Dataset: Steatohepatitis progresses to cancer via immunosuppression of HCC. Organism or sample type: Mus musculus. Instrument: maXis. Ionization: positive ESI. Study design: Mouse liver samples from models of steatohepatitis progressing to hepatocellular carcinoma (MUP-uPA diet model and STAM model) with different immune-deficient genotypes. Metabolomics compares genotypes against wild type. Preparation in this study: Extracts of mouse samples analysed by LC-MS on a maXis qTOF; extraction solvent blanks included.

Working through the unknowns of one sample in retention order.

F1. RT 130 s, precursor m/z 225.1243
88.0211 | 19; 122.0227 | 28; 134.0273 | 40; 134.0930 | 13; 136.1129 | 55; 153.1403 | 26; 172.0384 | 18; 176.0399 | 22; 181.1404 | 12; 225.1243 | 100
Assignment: Best ion formula, uncertain: C11H17N2O3+. This scan alone may not settle the call.

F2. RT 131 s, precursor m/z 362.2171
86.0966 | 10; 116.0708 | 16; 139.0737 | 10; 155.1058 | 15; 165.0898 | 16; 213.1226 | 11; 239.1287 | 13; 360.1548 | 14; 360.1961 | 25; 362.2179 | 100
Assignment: Fragments with one fitting formula: 116.0708 C5H10NO2+, 86.0966 C5H12N+.

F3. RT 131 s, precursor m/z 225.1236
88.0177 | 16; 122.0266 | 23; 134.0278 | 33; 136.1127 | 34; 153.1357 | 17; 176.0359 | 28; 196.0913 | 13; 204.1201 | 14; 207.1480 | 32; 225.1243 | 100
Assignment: Best ion formula, uncertain: C11H17N2O3+.

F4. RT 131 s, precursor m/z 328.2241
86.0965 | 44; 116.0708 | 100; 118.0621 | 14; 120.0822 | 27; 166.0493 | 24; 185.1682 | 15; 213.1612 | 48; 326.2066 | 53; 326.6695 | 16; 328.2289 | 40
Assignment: C16H30N3O4+; most likely C16H29N3O4 as [M+H]+. No structure assigned. This scan alone may not settle the call. (p = 0.73).
Annotated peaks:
- m/z 86.0965 C5H12N+
- m/z 116.0708 C5H10NO2+
- m/z 118.0621 C3H8N3O2+
- m/z 166.0493 C8H8NO3+
- m/z 213.1612 C11H21N2O2+
Structure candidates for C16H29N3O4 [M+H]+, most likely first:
- 0.11 Ile-Val-Pro, CCC(C)C(N)C(=O)NC(C(=O)N1CCCC1C(=O)O)C(C)C
- 0.11 Val-Leu-Pro, CC(C)CC(NC(=O)C(N)C(C)C)C(=O)N1CCCC1C(=O)O
- 0.11 Val-Ile-Pro, CCC(C)C(NC(=O)C(N)C(C)C)C(=O)N1CCCC1C(=O)O
- 0.09 Leu-Val-Pro, CC(C)CC(N)C(=O)NC(C(=O)N1CCCC1C(=O)O)C(C)C
- 0.58 other

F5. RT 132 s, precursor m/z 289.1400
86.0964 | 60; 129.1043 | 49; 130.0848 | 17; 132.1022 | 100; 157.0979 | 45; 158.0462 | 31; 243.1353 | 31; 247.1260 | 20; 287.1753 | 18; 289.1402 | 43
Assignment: C12H21N2O6+; most likely C12H20N2O6 as [M+H]+. No structure assigned. (p = 0.79).
Annotated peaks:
- m/z 86.0964 C5H12N+
- m/z 132.1022 C6H14NO2+
- m/z 157.0979 C7H13N2O2+
- m/z 158.0462 C6H8NO4+
- m/z 243.1353 C11H19N2O4+ (CH2O2 lost)
- m/z 289.1402 C12H21N2O6+ precursor

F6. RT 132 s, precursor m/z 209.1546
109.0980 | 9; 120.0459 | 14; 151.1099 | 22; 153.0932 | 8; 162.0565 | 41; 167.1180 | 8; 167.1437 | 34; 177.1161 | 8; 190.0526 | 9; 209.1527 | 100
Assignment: Best ion formula, uncertain: C13H21O2+.

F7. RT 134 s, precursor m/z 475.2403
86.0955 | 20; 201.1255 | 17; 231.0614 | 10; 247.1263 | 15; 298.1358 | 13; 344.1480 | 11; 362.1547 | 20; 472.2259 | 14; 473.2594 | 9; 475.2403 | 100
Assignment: Best ion formula, uncertain: C20H35N4O9+. The call may need more than this one scan. (p = 0.51).
Annotated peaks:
- m/z 86.0955 C5H12N+
- m/z 201.1255 C12H15N3+•
- m/z 231.0614 C8H11N2O6+
- m/z 362.1547 C14H24N3O8+
- m/z 475.2403 C20H35N4O9+ precursor

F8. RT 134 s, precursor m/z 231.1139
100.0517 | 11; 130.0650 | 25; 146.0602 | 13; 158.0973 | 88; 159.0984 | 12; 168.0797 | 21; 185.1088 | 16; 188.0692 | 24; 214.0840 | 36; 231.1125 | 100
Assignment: C13H15N2O2+; most likely C13H14N2O2 as [M+H]+. No structure assigned. (p = 0.84).
Annotated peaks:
- m/z 130.0650 C9H8N+
- m/z 146.0602 C9H8NO+ (C4H7NO lost)
- m/z 158.0973 C11H12N+ (C2H3NO2 lost)
- m/z 185.1088 C12H13N2+ (CH2O2 lost)
- m/z 231.1125 C13H15N2O2+ precursor
Structure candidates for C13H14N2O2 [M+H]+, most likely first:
- 0.32 Tetrahydroharman-3-carboxylic acid, CC1NC(C(=O)O)Cc2c1[nH]c1ccccc21
- 0.68 other

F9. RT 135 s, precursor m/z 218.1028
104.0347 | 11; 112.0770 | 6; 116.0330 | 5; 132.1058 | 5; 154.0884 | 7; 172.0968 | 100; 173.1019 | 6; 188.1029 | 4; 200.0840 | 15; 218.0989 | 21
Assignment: C9H16NO5+; most likely C9H15NO5 as [M+H]+. No structure assigned. Class: Carboxylic acids and derivatives. (p = 0.86).
Annotated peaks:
- m/z 104.0347 C3H6NO3+
- m/z 112.0770 C6H10NO+
- m/z 172.0968 C8H14NO3+ (CH2O2 lost)

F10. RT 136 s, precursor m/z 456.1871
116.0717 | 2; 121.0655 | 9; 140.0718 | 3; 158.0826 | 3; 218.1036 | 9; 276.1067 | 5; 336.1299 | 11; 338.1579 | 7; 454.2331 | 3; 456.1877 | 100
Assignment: Fragments with one fitting formula: 140.0718 C7H10NO2+, 121.0655 C8H9O+, 116.0717 C5H10NO2+.

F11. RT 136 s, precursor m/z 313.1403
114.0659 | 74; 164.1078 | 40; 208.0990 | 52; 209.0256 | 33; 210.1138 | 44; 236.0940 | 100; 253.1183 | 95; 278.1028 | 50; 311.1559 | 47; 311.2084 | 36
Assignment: Best ion formula, uncertain: C14H21N2O6+. This scan alone may not settle the call.

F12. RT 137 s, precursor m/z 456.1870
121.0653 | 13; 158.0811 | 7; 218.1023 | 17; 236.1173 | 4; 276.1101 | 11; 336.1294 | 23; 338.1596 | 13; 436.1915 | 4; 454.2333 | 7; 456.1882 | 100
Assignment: No annotation.

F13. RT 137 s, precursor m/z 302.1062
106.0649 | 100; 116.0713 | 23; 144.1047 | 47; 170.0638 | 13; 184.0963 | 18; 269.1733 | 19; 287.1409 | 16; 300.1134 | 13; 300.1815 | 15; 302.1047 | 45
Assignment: Neutral losses: C5H8O4 to 170.0638. Fragments with one fitting formula: 116.0713 C5H10NO2+, 106.0649 C7H8N+.

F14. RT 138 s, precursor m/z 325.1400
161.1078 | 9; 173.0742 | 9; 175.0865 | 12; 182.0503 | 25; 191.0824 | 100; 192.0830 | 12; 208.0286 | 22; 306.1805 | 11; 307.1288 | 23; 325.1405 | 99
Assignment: Likely Quinoxalinedione + 2Methyl +, Cc1cc2[nH]c(=O)c(=O)n(CC(O)C(O)C(O)CO)c2cc1C or a close isomer (C15H20N2O6, [M+H]+). Class: Diazanaphthalenes. (p = 0.75).
Annotated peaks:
- m/z 161.1078 C10H13N2+
- m/z 175.0865 C10H11N2O+
- m/z 191.0824 C10H11N2O2+
- m/z 307.1288 C15H19N2O5+ (H2O lost)
- m/z 325.1405 C15H21N2O6+ precursor
Structure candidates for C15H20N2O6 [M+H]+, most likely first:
- 0.43 Quinoxalinedione + 2Methyl +, Cc1cc2[nH]c(=O)c(=O)n(CC(O)C(O)C(O)CO)c2cc1C
- 0.05 Cc1cc2[nH]c(=O)c(=O)n(C(O)C(O)C(O)CCO)c2cc1C (in silico)
- 0.52 other

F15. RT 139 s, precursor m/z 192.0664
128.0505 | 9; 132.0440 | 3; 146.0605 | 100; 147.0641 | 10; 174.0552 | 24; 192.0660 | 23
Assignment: Likely (2-oxo-2,3-dihydro-1H-indol-3-yl)acetic acid, O=C(O)CC1C(O)=Nc2ccccc21 (C10H9NO3, [M+H]+). (p = 0.78).
Annotated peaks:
- m/z 128.0505 C9H6N+ (CH2O2 + H2O lost)
- m/z 146.0605 C9H8NO+ (CH2O2 lost)
- m/z 174.0552 C10H8NO2+ (H2O lost)
- m/z 192.0660 C10H10NO3+ precursor
Structure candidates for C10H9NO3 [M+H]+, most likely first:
- 0.78 (2-oxo-2,3-dihydro-1H-indol-3-yl)acetic acid, O=C(O)CC1C(O)=Nc2ccccc21
- 0.03 4-hydroxy-1,2-dihydroquinoline-2-carboxylic acid, O=C(O)C1C=C(O)c2ccccc2N1
- 0.19 other
